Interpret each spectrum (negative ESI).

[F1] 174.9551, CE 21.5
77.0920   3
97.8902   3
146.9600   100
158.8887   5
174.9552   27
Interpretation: Likely inorganic or metal-containing ion. (p = 0.65). It comes off at 19.8 min.

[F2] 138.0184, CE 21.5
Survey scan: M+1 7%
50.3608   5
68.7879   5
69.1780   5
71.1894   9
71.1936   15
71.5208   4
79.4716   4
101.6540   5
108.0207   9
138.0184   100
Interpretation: Likely inorganic or metal-containing ion. A better scan would help confirm this. (p = 0.78). It comes off at 19.8 min.

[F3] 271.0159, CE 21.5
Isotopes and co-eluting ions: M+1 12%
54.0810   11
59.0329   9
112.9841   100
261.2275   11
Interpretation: Likely inorganic or metal-containing ion. A better scan would help confirm this. (p = 0.78). It comes off at 19.8 min.

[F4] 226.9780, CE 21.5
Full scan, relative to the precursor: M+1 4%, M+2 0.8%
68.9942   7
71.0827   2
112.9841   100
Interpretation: Likely inorganic or metal-containing ion. A better scan would help confirm this. (p = 0.78). It comes off at 19.8 min.

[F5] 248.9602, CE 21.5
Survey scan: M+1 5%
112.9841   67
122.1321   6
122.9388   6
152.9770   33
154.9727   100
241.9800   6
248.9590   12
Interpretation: Likely inorganic or metal-containing ion. (p = 0.80). It comes off at 19.9 min.

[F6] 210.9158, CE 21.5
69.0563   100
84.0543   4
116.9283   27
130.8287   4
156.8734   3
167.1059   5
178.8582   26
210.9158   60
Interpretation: Likely inorganic or metal-containing ion. A better scan would help confirm this. (p = 0.78). It comes off at 19.9 min.

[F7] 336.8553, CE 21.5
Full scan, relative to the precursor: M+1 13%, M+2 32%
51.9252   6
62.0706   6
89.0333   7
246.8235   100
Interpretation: Likely inorganic or metal-containing ion. (p = 0.65). It comes off at 19.9 min.

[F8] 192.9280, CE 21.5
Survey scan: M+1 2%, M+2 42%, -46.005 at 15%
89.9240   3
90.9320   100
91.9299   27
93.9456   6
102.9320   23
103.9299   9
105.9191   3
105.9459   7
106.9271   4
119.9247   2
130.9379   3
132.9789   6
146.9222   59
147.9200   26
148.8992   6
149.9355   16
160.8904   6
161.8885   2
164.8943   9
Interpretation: Likely inorganic or metal-containing ion. (p = 0.80). It comes off at 19.9 min.

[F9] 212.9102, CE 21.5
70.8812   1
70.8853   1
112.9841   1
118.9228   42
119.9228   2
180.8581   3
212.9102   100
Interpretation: Likely inorganic or metal-containing ion. (p = 0.80). It comes off at 19.9 min.

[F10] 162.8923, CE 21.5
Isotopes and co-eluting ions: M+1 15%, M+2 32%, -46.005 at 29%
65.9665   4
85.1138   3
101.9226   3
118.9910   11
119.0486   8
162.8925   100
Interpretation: Likely inorganic or metal-containing ion. A better scan would help confirm this. (p = 0.78). It comes off at 19.9 min.

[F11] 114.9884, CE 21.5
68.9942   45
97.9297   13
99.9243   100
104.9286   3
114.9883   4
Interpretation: Likely inorganic or metal-containing ion. A better scan would help confirm this. (p = 0.78) The spectrum may be mixed. It comes off at 19.9 min.

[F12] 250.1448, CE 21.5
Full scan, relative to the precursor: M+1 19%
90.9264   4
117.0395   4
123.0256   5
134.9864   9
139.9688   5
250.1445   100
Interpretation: Likely inorganic or metal-containing ion. A better scan would help confirm this. (p = 0.78). It comes off at 19.9 min.

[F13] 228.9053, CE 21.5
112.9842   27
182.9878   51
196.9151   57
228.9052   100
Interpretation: Likely inorganic or metal-containing ion. (p = 0.80). It comes off at 19.9 min.

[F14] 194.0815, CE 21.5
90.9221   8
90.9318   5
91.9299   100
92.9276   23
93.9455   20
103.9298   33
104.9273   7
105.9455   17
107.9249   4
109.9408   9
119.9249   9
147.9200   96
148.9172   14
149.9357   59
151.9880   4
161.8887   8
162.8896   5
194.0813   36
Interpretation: Likely inorganic or metal-containing ion. (p = 0.80) The spectrum may be mixed. It comes off at 19.9 min.

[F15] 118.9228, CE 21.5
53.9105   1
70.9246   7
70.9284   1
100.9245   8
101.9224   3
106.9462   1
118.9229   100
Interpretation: Likely inorganic or metal-containing ion. (p = 0.80) The spectrum may be mixed. It comes off at 19.9 min.

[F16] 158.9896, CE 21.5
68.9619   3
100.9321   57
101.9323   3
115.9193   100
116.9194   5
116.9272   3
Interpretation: Likely inorganic or metal-containing ion. (p = 0.80) The spectrum may be mixed. It comes off at 19.9 min.

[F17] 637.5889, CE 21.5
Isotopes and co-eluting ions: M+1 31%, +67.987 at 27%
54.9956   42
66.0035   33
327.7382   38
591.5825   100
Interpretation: The ion is C39H77N2O4-. Some main peaks are unassigned, so the spectrum may be mixed. It comes off at 19.9 min.

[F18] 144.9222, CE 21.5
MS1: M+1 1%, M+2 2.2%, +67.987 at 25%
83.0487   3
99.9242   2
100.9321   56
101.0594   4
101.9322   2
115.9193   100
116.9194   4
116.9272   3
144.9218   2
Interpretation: Likely inorganic or metal-containing ion. (p = 0.80). It comes off at 20.0 min.

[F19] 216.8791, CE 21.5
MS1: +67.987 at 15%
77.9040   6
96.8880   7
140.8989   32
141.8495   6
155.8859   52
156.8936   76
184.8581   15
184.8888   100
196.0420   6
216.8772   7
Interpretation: Likely inorganic or metal-containing ion. (p = 0.80). It comes off at 20.0 min.

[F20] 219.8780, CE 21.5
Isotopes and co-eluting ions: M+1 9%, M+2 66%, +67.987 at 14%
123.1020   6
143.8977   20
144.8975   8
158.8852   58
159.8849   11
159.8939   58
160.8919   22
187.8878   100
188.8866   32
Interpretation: Likely inorganic or metal-containing ion. (p = 0.80). It comes off at 20.0 min.

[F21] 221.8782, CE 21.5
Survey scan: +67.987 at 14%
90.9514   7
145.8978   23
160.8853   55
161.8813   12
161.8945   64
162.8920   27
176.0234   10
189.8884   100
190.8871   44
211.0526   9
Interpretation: Likely inorganic or metal-containing ion. (p = 0.80). It comes off at 20.0 min.

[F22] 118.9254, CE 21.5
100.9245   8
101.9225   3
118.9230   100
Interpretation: Likely inorganic or metal-containing ion. A better scan would help confirm this. (p = 0.78). It comes off at 20.0 min.

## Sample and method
Source: Solanum lycopersicum
Mass spectrometer: Thermo Q Exactive Plus Orbitrap
Study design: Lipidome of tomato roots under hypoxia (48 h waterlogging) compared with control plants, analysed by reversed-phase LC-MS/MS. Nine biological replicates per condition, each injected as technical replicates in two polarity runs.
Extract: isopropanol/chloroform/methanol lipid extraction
Treatment: hypoxia (48 h waterlogging)
Material: roots
Method: C30 reversed phase, negative mode
Strain: Moneymaker
Project: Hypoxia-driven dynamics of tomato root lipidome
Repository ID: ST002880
